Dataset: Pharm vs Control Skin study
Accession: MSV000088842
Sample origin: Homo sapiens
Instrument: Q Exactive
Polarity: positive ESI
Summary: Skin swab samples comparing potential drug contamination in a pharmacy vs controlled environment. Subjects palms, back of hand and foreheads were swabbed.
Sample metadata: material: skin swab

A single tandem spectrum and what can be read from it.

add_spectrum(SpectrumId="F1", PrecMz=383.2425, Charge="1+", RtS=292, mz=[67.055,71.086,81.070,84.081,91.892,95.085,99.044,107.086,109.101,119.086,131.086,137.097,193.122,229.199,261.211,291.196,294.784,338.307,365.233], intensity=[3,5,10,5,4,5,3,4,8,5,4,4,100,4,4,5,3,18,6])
Tentative composition C21H35O6+. A better scan would help confirm this. Confidence 0.76.
Fragment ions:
  m/z 71.086 C5H11+
  m/z 81.070 C6H9+
  m/z 95.085 C7H11+
  m/z 109.101 C8H13+
  m/z 119.086 C9H11+
  m/z 193.122 C12H17O2+
  m/z 291.196 C18H27O3+ (loss of C3H8O3)
  m/z 365.233 C21H33O5+ (loss of H2O)
